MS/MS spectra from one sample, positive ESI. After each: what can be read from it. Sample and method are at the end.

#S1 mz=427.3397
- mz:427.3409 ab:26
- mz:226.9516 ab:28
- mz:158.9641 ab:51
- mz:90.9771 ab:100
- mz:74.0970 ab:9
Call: Best ion formula, uncertain: C23H48NaO5+. Another ion of the same compound would help confirm this. Much of the strong signal is not assigned to this ion. RT 10.4 min.

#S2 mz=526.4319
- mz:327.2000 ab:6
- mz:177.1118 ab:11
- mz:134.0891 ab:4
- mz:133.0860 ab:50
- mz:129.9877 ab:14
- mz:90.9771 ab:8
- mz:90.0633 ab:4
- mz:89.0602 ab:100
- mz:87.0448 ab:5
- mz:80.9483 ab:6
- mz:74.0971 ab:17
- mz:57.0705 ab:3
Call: Best ion formula, uncertain: C27H60NO8+. Likely class: Organooxygen compounds. RT 10.3 min.
Ranked candidates for C27H56O8 [M+NH4]+: CCCCCCCCCCCCCOCCOCCOCCOCCOCCOCCOCCO 0.24; CC(C)CCCCCCCCCCOCCOCCOCCOCCOCCOCCOCCO 0.03; CCCCCCCCCCCC(C)OCCOCCOCCOCCOCCOCCOCCO (in silico) 0.03; not listed 0.70

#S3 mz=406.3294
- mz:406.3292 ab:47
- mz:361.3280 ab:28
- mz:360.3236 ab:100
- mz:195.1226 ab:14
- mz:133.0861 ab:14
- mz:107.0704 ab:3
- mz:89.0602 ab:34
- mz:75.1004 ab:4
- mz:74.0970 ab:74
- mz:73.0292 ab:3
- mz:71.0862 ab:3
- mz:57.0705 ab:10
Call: Best ion formula, uncertain: C23H45NNaO3+. RT 10.5 min.

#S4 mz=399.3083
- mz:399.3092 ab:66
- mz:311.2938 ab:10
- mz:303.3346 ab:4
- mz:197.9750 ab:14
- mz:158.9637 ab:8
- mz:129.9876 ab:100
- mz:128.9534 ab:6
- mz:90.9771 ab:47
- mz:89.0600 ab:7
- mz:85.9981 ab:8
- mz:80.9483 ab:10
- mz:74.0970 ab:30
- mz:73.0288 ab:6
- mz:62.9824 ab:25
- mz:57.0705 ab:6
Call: Composition C21H44NaO5+; not identified further. Another ion of the same compound would help confirm this. RT 10.4 min.

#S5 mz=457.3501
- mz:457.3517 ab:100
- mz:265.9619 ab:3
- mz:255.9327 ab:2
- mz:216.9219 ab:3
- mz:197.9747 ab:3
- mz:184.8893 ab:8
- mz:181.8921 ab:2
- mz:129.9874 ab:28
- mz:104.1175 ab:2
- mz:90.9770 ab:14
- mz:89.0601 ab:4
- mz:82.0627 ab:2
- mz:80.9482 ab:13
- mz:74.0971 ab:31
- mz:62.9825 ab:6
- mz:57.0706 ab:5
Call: Composition C24H50NaO6+; not identified further. Another ion of the same compound would help confirm this. RT 10.4 min.

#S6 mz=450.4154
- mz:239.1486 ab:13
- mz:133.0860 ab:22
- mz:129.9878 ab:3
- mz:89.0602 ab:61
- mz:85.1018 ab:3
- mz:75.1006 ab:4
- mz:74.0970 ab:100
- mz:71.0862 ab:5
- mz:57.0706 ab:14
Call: Fragments: 71.0862 C5H11+, 57.0706 C4H9+. Best ion formula, uncertain: C25H56NO5+. RT 10.5 min.

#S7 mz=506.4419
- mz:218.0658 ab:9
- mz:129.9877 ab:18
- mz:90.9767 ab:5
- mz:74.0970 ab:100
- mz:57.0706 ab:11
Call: Best ion formula, uncertain: C28H60NO6+. A better scan would help confirm this. RT 10.6 min.

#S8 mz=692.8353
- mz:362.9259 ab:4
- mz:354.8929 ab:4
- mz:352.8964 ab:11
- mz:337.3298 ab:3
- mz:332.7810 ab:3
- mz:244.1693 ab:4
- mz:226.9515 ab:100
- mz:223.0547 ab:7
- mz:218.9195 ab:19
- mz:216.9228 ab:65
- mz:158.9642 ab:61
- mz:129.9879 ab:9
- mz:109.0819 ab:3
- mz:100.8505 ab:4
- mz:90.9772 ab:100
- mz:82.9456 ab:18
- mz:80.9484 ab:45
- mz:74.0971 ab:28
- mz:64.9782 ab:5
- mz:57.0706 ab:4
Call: Reads as inorganic or metal-containing ion. RT 10.3 min.

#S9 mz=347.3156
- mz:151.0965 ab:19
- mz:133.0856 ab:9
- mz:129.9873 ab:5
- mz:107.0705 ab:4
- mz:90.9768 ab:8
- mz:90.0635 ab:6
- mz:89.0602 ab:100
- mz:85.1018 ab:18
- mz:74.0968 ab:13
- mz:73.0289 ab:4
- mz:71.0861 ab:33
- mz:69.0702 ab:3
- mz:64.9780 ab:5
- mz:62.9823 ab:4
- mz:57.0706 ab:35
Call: [M+H]+ of C20H42O4; a weak lead is 2-[2-(2-tetradecoxyethoxy)ethoxy]ethanol, CCCCCCCCCCCCCCOCCOCCOCCO or something close to it. Likely class: Organooxygen compounds. RT 10.3 min.
Ranked candidates for C20H42O4 [M+H]+: 2-[2-(2-tetradecoxyethoxy)ethoxy]ethanol, CCCCCCCCCCCCCCOCCOCCOCCO 0.70; not listed 0.30

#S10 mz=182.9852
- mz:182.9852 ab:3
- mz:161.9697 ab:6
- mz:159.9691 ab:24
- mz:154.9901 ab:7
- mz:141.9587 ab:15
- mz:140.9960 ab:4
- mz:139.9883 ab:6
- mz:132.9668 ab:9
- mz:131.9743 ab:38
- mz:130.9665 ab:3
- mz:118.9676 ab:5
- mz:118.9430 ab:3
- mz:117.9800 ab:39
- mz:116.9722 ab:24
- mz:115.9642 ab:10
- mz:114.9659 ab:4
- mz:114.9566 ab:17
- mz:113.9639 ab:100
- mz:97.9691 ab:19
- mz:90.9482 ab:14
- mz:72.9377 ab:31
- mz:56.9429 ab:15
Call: Reads as inorganic or metal-containing ion. RT 10.2 min.

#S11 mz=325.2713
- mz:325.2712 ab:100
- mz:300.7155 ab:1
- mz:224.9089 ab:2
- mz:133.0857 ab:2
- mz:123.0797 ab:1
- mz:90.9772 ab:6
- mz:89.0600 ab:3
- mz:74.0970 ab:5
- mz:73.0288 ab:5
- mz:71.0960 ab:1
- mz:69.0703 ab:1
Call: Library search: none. Formula: undetermined. Low-mass fragments fit 133.0857 C6H13O3+, 89.0600 C4H9O2+, 74.0970 C4H12N+, 73.0288 C3H5O2+, 69.0703 C5H9+. Commonly read as 133.0857 (polyethylene glycol unit), 89.0600 (polyethylene glycol unit), though other structures fit. RT 10.2 min.

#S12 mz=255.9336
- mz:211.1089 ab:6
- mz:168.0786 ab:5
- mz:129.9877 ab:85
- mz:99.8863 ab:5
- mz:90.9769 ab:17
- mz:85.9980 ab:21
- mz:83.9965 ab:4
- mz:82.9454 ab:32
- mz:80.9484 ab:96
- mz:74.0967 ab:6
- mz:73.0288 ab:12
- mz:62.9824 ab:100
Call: Reads as inorganic or metal-containing ion. RT 10.5 min.

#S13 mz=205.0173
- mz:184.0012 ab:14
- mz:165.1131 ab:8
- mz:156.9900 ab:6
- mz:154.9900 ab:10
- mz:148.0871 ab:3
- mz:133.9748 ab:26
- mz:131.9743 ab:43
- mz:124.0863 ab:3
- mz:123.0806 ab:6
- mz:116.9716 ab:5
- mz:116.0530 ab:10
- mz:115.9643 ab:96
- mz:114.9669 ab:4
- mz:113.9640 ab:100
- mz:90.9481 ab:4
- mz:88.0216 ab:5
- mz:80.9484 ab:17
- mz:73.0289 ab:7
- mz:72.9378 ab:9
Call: Reads as inorganic or metal-containing ion. RT 10.2 min.

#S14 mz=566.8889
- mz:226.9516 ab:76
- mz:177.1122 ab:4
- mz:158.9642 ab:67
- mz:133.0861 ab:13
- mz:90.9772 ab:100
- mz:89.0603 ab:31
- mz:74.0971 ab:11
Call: Reads as inorganic or metal-containing ion. RT 10.2 min.

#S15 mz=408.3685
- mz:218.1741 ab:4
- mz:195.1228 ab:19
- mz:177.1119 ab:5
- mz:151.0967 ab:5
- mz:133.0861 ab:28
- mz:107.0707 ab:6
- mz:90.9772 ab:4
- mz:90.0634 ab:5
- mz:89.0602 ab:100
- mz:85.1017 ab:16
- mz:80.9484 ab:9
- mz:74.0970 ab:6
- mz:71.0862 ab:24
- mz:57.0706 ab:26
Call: [M+NH4]+ of C22H46O5; a weak lead is 2-[2-[2-(2-tetradecoxyethoxy)ethoxy]ethoxy]ethanol, CCCCCCCCCCCCCCOCCOCCOCCOCCO or something close to it. Likely class: Organooxygen compounds. RT 10.2 min.
Ranked candidates for C22H46O5 [M+NH4]+: 2-[2-[2-(2-tetradecoxyethoxy)ethoxy]ethoxy]ethanol, CCCCCCCCCCCCCCOCCOCCOCCOCCO 0.56; not listed 0.44

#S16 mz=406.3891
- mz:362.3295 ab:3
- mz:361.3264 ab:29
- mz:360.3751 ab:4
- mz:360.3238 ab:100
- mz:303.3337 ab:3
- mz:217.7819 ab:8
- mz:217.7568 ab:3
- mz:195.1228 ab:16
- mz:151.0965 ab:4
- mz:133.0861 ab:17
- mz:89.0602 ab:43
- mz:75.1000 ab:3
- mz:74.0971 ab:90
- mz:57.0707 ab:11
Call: Peaks explained: 151.0965 C6H15O4+, 57.0707 C4H9+. Best ion formula, uncertain: C23H52NO4+. RT 10.5 min.

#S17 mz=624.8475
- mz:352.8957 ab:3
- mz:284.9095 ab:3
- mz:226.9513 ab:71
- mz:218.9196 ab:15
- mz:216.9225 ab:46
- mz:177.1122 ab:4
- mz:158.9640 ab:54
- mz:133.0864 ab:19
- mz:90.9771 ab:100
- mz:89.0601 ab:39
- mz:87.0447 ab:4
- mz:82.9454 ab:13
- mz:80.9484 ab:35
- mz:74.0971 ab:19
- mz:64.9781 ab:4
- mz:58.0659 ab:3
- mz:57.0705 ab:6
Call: Reads as inorganic or metal-containing ion. RT 10.2 min.

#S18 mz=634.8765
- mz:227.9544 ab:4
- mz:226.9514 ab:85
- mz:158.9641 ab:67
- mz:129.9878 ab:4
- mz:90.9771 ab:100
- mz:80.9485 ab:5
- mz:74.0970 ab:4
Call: Reads as inorganic or metal-containing ion. RT 10.3 min.

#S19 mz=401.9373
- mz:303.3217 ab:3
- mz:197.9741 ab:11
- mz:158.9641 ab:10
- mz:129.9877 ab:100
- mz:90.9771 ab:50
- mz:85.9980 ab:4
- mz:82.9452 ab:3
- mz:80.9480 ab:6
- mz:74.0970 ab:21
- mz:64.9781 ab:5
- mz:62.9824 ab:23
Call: Reads as inorganic or metal-containing ion. RT 10.3 min.

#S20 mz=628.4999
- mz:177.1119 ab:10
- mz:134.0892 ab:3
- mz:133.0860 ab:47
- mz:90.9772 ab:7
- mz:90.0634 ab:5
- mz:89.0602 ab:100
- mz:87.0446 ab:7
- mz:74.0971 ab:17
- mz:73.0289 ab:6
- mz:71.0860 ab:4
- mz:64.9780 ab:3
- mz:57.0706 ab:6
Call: Peaks explained: 177.1119 C8H17O4+, 133.0860 C6H13O3+, 89.0602 C4H9O2+. [M+NH4]+ of C32H66O10; a weak lead is CCCCCCCCCCCCCCOCCOCCOCCOCCOCCOCCOCCOCCOCCO or something close to it. Likely class: Organooxygen compounds. RT 10.4 min.
Ranked candidates for C32H66O10 [M+NH4]+: CCCCCCCCCCCCCCOCCOCCOCCOCCOCCOCCOCCOCCOCCO 0.52; not listed 0.48

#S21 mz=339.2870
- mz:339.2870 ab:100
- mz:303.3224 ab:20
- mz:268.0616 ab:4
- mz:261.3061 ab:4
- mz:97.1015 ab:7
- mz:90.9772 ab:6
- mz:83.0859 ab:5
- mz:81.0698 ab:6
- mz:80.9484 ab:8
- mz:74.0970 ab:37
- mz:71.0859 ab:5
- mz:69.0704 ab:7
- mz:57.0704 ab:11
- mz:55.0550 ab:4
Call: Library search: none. Formula: undetermined. Low-mass fragments fit 97.1015 C7H13+, 83.0859 C6H11+, 81.0698 C6H9+, 69.0704 C5H9+, 57.0704 C4H9+. RT 10.5 min.

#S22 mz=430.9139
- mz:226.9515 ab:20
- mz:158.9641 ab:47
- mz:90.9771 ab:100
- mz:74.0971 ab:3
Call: Reads as salt cluster ion (C6H6O12Na7+). RT 10.3 min.

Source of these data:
Mass spectrometer: Q Exactive HF
Study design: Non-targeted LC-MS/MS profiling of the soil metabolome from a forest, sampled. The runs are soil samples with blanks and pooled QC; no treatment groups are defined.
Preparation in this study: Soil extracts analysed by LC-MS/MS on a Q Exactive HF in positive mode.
Run details: run type: pooled QC
Title: Tuebingen Forest Soil Meta-Metabolome
